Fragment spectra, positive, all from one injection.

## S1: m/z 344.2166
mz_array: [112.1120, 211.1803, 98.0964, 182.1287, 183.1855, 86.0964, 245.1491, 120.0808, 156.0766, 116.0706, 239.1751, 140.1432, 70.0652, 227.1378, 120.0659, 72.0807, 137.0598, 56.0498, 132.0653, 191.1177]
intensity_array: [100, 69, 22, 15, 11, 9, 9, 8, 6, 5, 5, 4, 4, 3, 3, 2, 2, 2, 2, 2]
Tentative composition C16H30N3O5+. Estimated probability 0.70. tR 3.2 min.
Fragment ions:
- m/z 245.1491 C11H21N2O4+ loss of C5H9NO
- m/z 239.1751 C13H23N2O2+
- m/z 211.1803 C12H23N2O+
- m/z 183.1855 C11H23N2+
- m/z 182.1287 C9H16N3O+
- m/z 156.0766 C6H10N3O2+
- m/z 140.1432 C9H18N+
- m/z 120.0808 C8H10N+
- m/z 116.0706 C5H10NO2+
- m/z 112.1120 C7H14N+
- m/z 98.0964 C6H12N+
- m/z 86.0964 C5H12N+
- m/z 70.0652 C4H8N+

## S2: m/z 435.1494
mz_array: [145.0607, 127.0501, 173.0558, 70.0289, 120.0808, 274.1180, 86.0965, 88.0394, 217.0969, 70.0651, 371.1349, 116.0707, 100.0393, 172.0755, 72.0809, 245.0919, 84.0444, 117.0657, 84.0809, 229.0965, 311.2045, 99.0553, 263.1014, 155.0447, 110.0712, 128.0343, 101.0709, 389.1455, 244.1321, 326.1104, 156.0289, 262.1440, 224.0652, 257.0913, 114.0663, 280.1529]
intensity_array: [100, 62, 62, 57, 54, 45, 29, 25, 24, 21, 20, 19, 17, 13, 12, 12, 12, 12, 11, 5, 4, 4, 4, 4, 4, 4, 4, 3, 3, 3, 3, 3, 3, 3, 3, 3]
Tentative composition C19H23N4O8+. Estimated probability 0.80. tR 3.2 min.
Fragment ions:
- m/z 371.1349 C18H19N4O5+ loss of CH2O2 + H2O
- m/z 274.1180 C14H16N3O3+
- m/z 263.1014 C13H15N2O4+
- m/z 245.0919 C13H13N2O3+
- m/z 229.0965 C13H13N2O2+
- m/z 217.0969 C12H13N2O2+
- m/z 173.0558 C6H9N2O4+
- m/z 172.0755 C11H10NO+
- m/z 145.0607 C5H9N2O3+
- m/z 127.0501 C5H7N2O2+
- m/z 120.0808 C8H10N+
- m/z 117.0657 C4H9N2O2+
- m/z 116.0707 C5H10NO2+
- m/z 100.0393 C4H6NO2+
- m/z 99.0553 C4H7N2O+
- m/z 88.0394 C3H6NO2+
- m/z 86.0965 C5H12N+
- m/z 84.0809 C5H10N+
- m/z 84.0444 C4H6NO+
- m/z 72.0809 C4H10N+
- m/z 70.0651 C4H8N+
- m/z 70.0289 C3H4NO+

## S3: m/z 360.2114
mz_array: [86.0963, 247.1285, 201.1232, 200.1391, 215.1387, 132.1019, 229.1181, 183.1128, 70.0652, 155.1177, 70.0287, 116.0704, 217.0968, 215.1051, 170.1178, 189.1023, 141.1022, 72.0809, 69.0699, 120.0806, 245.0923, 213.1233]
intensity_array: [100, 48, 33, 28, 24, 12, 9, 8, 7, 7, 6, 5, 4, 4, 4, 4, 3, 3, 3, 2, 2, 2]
Tentatively Leu-Asp-Ile, CCC(C)C(NC(=O)C(CC(=O)O)NC(=O)C(N)CC(C)C)C(=O)O or a related isomer (C16H29N3O6, [M+H]+). Estimated probability 0.51. tR 3.2 min.
Fragment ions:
- m/z 247.1285 C10H19N2O5+
- m/z 229.1181 C10H17N2O4+
- m/z 215.1387 C10H19N2O3+
- m/z 201.1232 C9H17N2O3+
- m/z 200.1391 C9H18N3O2+
- m/z 183.1128 C9H15N2O2+
- m/z 155.1177 C8H15N2O+
- m/z 132.1019 C6H14NO2+
- m/z 116.0704 C5H10NO2+
- m/z 86.0963 C5H12N+
- m/z 70.0652 C4H8N+
- m/z 70.0287 C3H4NO+
Candidates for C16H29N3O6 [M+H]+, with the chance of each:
- 13% Ile-Asp-Ile, CCC(C)C(N)C(=O)NC(CC(=O)O)C(=O)NC(C(=O)O)C(C)CC
- 8% Leu-Asp-Ile, CCC(C)C(NC(=O)C(CC(=O)O)NC(=O)C(N)CC(C)C)C(=O)O
- 6% Ile-Asp-Leu, CCC(C)C(N)C(=O)NC(CC(=O)O)C(=O)NC(CC(C)C)C(=O)O
- 6% Leu-Asp-Leu, CC(C)CC(N)C(=O)NC(CC(=O)O)C(=O)NC(CC(C)C)C(=O)O
- 67% other

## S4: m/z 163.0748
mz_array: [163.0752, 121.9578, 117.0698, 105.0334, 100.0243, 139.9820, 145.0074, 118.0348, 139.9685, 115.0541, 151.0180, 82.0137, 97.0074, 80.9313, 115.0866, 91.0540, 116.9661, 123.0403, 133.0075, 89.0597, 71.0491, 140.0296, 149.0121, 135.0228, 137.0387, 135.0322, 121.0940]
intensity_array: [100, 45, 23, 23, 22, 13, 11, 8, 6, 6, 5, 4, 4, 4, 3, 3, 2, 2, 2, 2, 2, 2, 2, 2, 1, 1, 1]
Tentative composition C10H11O2+. tR 3.2 min.

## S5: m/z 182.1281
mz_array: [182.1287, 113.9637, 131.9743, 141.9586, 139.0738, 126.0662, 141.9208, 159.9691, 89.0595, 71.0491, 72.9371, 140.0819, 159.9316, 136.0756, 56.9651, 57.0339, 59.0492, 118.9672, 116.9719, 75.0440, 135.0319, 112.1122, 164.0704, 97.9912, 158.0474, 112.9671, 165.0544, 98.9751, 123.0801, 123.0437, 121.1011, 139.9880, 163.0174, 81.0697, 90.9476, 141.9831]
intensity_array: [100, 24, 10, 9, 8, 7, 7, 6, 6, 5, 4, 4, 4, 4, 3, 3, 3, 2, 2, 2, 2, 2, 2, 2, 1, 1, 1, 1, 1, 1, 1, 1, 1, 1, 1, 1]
Tentative composition C9H16N3O+. The call may need more than this one scan. tR 3.3 min.

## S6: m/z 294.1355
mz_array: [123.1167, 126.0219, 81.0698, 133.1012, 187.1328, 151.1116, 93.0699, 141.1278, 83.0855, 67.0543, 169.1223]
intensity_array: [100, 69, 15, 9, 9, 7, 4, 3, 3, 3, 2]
Ion C12H24NO5S+, likely [M+H]+ of C12H23NO5S; structure open. Estimated probability 0.87. tR 3.3 min.
Fragment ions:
- m/z 187.1328 C10H19O3+
- m/z 151.1116 C10H15O+
- m/z 133.1012 C10H13+
- m/z 126.0219 C2H8NO3S+
- m/z 123.1167 C9H15+
- m/z 93.0699 C7H9+
- m/z 81.0698 C6H9+

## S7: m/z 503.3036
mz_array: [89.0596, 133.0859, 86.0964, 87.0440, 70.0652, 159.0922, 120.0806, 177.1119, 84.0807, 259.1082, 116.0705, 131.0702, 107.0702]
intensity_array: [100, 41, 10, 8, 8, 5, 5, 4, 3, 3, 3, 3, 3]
By mass alone: 159.0922 C10H11N2+, 133.0859 C6H13O3+, 89.0596 C4H9O2+, 87.0440 C4H7O2+, 86.0964 C5H12N+, 70.0652 C4H8N+. Possible markers: 133.0859 (polyethylene glycol unit), 89.0596 (polyethylene glycol unit). tR 3.3 min.

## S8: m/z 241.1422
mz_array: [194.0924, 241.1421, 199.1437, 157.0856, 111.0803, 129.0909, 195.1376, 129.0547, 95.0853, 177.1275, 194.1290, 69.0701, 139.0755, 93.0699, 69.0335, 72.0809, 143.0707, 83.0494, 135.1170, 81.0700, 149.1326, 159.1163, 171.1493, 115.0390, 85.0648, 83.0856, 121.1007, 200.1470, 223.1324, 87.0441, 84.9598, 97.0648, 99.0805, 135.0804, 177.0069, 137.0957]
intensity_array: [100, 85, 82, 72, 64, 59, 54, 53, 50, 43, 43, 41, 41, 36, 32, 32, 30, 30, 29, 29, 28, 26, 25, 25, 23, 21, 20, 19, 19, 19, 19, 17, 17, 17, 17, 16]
Tentative composition C13H21O4+. Estimated probability 0.51. tR 3.3 min.
Fragment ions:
- m/z 241.1421 C13H21O4+ (precursor)
- m/z 223.1324 C13H19O3+ loss of H2O
- m/z 195.1376 C12H19O2+ loss of CH2O2
- m/z 177.1275 C12H17O+ loss of CH2O2 + H2O
- m/z 159.1163 C12H15+ loss of CH6O4
- m/z 157.0856 C8H13O3+ loss of C5H8O
- m/z 149.1326 C11H17+ loss of C2H4O4
- m/z 143.0707 C7H11O3+ loss of C6H10O
- m/z 139.0755 C8H11O2+
- m/z 137.0957 C9H13O+
- m/z 135.1170 C10H15+
- m/z 135.0804 C9H11O+
- m/z 129.0909 C7H13O2+
- m/z 129.0547 C6H9O3+
- m/z 121.1007 C9H13+
- m/z 115.0390 C5H7O3+
- m/z 111.0803 C7H11O+
- m/z 99.0805 C6H11O+
- m/z 97.0648 C6H9O+
- m/z 95.0853 C7H11+
- m/z 93.0699 C7H9+
- m/z 87.0441 C4H7O2+
- m/z 85.0648 C5H9O+
- m/z 83.0856 C6H11+
- m/z 83.0494 C5H7O+
- m/z 81.0700 C6H9+
- m/z 69.0701 C5H9+
- m/z 69.0335 C4H5O+

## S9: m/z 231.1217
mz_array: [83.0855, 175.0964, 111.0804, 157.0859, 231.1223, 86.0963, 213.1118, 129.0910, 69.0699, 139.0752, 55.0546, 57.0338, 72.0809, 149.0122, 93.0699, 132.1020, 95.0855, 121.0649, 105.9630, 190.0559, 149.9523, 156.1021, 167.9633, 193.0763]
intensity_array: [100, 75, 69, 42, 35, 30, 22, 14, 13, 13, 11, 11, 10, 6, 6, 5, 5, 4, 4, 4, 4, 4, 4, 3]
Mass differences fit H2O to 213.1118, C6H10O5 to 69.0699. By mass alone: 157.0859 C8H13O3+, 129.0910 C7H13O2+, 111.0804 C7H11O+, 93.0699 C7H9+, 86.0963 C5H12N+, 83.0855 C6H11+, 72.0809 C4H10N+, 69.0699 C5H9+, 57.0338 C3H5O+, 55.0546 C4H7+. Possible markers: 86.0963 (leucine or isoleucine immonium). tR 3.3 min.

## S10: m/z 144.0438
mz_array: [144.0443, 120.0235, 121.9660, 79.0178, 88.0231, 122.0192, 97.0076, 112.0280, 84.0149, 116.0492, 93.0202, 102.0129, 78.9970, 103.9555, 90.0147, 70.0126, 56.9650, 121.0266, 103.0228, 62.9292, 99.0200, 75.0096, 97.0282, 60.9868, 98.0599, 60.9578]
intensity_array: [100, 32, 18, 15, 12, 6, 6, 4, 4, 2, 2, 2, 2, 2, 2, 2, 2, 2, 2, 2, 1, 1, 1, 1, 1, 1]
Tentative composition C9H6NO+. The call may need more than this one scan. tR 3.3 min.

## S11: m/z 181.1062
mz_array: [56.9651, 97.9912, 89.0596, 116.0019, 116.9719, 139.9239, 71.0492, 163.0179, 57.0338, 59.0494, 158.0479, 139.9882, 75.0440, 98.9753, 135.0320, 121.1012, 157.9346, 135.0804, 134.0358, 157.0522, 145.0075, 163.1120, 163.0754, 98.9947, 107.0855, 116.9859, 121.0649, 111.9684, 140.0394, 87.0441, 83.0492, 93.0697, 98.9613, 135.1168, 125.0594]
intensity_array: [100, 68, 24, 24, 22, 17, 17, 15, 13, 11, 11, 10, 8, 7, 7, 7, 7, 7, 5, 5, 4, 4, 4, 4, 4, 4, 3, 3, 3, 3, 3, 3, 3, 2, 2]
Ion C7H17O5+, likely [M+H]+ of C7H16O5; structure open. Some main peaks are unassigned, so the spectrum may be mixed. tR 3.4 min.

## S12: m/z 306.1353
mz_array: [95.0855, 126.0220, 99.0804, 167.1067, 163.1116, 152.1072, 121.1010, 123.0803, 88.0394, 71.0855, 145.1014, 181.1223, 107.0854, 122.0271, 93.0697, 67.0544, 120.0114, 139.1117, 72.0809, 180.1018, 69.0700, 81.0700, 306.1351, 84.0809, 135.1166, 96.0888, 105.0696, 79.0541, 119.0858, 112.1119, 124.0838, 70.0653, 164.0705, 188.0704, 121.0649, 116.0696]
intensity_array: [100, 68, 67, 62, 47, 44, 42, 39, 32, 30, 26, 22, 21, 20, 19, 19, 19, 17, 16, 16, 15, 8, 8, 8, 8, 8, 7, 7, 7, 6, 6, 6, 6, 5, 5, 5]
Tentative composition C13H24NO5S+. Estimated probability 0.80. tR 3.4 min.
Fragment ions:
- m/z 306.1351 C13H24NO5S+ (precursor)
- m/z 188.0704 C11H10NO2+
- m/z 181.1223 C11H17O2+
- m/z 180.1018 C10H14NO2+
- m/z 167.1067 C10H15O2+
- m/z 164.0705 C9H10NO2+
- m/z 163.1116 C11H15O+
- m/z 152.1072 C9H14NO+
- m/z 145.1014 C11H13+
- m/z 139.1117 C9H15O+
- m/z 135.1166 C10H15+
- m/z 126.0220 C2H8NO3S+
- m/z 123.0803 C8H11O+
- m/z 122.0271 C3H8NO2S+
- m/z 121.1010 C9H13+
- m/z 121.0649 C8H9O+
- m/z 120.0114 C3H6NO2S+
- m/z 119.0858 C9H11+
- m/z 116.0696 C5H10NO2+
- m/z 112.1119 C7H14N+
- m/z 107.0854 C8H11+
- m/z 105.0696 C8H9+
- m/z 99.0804 C6H11O+
- m/z 95.0855 C7H11+
- m/z 93.0697 C7H9+
- m/z 88.0394 C3H6NO2+
- m/z 84.0809 C5H10N+
- m/z 81.0700 C6H9+
- m/z 79.0541 C6H7+
- m/z 72.0809 C4H10N+
- m/z 71.0855 C5H11+
- m/z 70.0653 C4H8N+
- m/z 69.0700 C5H9+
- m/z 67.0544 C5H7+

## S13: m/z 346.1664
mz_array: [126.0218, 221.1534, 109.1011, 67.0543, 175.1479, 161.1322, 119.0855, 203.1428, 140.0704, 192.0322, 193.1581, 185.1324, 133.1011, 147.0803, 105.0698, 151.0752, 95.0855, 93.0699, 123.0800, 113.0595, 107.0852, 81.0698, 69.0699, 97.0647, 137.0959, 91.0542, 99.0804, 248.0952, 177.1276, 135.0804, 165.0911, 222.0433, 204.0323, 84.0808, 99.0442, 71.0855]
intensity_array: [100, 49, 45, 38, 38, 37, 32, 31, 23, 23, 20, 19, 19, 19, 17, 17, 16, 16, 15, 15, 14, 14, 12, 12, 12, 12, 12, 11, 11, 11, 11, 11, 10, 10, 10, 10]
A weak lead: FA 14:3;O amide of taurine, C16H27NO5S, [M+H]+. Estimated probability 0.57. tR 3.4 min.
Fragment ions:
- m/z 248.0952 C10H18NO4S+ loss of C6H10O
- m/z 222.0433 C7H12NO5S+
- m/z 221.1534 C14H21O2+
- m/z 204.0323 C7H10NO4S+
- m/z 203.1428 C14H19O+
- m/z 193.1581 C13H21O+
- m/z 192.0322 C6H10NO4S+
- m/z 185.1324 C14H17+
- m/z 177.1276 C12H17O+
- m/z 175.1479 C13H19+
- m/z 165.0911 C10H13O2+
- m/z 161.1322 C12H17+
- m/z 151.0752 C9H11O2+
- m/z 147.0803 C10H11O+
- m/z 140.0704 C7H10NO2+
- m/z 137.0959 C9H13O+
- m/z 135.0804 C9H11O+
- m/z 133.1011 C10H13+
- m/z 126.0218 C2H8NO3S+
- m/z 123.0800 C8H11O+
- m/z 119.0855 C9H11+
- m/z 113.0595 C6H9O2+
- m/z 109.1011 C8H13+
- m/z 107.0852 C8H11+
- m/z 105.0698 C8H9+
- m/z 99.0804 C6H11O+
- m/z 99.0442 C5H7O2+
- m/z 97.0647 C6H9O+
- m/z 95.0855 C7H11+
- m/z 93.0699 C7H9+
- m/z 91.0542 C7H7+
- m/z 84.0808 C5H10N+
- m/z 81.0698 C6H9+
- m/z 71.0855 C5H11+
- m/z 69.0699 C5H9+
- m/z 67.0543 C5H7+

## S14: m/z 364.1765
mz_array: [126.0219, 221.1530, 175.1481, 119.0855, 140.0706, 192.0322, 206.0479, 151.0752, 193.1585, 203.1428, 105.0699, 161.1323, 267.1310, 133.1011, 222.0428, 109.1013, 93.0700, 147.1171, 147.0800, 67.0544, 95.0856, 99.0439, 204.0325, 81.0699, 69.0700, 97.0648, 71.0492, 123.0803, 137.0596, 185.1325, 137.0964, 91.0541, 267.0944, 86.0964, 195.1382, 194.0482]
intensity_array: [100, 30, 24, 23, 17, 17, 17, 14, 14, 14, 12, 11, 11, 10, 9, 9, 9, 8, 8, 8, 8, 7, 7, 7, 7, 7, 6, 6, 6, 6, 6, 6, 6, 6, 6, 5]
Tentative composition C16H30NO6S+. Another ion of the same compound would help confirm this. Estimated probability 0.70. tR 3.4 min.
Fragment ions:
- m/z 222.0428 C7H12NO5S+
- m/z 221.1530 C14H21O2+
- m/z 206.0479 C7H12NO4S+
- m/z 204.0325 C7H10NO4S+
- m/z 203.1428 C14H19O+
- m/z 195.1382 C12H19O2+
- m/z 194.0482 C6H12NO4S+
- m/z 193.1585 C13H21O+
- m/z 192.0322 C6H10NO4S+
- m/z 185.1325 C14H17+
- m/z 175.1481 C13H19+
- m/z 161.1323 C12H17+
- m/z 151.0752 C9H11O2+
- m/z 147.1171 C11H15+
- m/z 147.0800 C10H11O+
- m/z 140.0706 C7H10NO2+
- m/z 137.0964 C9H13O+
- m/z 137.0596 C8H9O2+
- m/z 133.1011 C10H13+
- m/z 126.0219 C2H8NO3S+
- m/z 123.0803 C8H11O+
- m/z 119.0855 C9H11+
- m/z 109.1013 C8H13+
- m/z 105.0699 C8H9+
- m/z 99.0439 C5H7O2+
- m/z 97.0648 C6H9O+
- m/z 95.0856 C7H11+
- m/z 93.0700 C7H9+
- m/z 91.0541 C7H7+
- m/z 86.0964 C5H12N+
- m/z 81.0699 C6H9+
- m/z 71.0492 C4H7O+
- m/z 69.0700 C5H9+
- m/z 67.0544 C5H7+

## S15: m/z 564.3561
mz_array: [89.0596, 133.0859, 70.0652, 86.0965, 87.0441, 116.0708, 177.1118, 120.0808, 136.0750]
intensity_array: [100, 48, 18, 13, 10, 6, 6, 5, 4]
Likely dodecaethylene glycol, OCCOCCOCCOCCOCCOCCOCCOCCOCCOCCOCCOCCO (C24H50O13, [M+NH4]+). Likely class: Organooxygen compounds. Estimated probability 0.86. tR 3.4 min.
Fragment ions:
- m/z 177.1118 C8H17O4+ (piece *CCOCCOCCOCCO)
- m/z 133.0859 C6H13O3+ (piece *CCOCCOCCO)
- m/z 89.0596 C4H9O2+ (piece *CCOCCO)
- m/z 87.0441 C4H7O2+
Candidates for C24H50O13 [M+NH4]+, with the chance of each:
- 86% dodecaethylene glycol, OCCOCCOCCOCCOCCOCCOCCOCCOCCOCCOCCOCCO
- 14% other

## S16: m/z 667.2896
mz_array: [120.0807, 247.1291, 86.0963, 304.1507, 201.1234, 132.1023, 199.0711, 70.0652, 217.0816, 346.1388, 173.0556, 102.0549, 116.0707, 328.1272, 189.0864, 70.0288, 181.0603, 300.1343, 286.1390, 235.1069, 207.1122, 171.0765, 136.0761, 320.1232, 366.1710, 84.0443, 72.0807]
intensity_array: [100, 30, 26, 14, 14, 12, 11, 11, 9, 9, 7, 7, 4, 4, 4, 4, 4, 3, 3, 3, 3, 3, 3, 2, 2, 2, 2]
By mass alone: 173.0556 C6H9N2O4+, 132.1023 C6H14NO2+, 120.0807 C8H10N+, 102.0549 C4H8NO2+, 86.0963 C5H12N+, 70.0652 C4H8N+. Possible markers: 120.0807 (phenylalanine immonium), 86.0963 (leucine or isoleucine immonium). tR 3.4 min.

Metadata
Sample origin: Nasua nasua
MS platform: Q Exactive
Study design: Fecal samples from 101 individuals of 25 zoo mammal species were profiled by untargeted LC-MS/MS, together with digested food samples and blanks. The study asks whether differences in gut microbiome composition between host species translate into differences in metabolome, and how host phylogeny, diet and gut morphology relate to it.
Material: feces
Extract: 50% methanol
Method: LC-MS/MS, Q Exactive, DDA
Dataset: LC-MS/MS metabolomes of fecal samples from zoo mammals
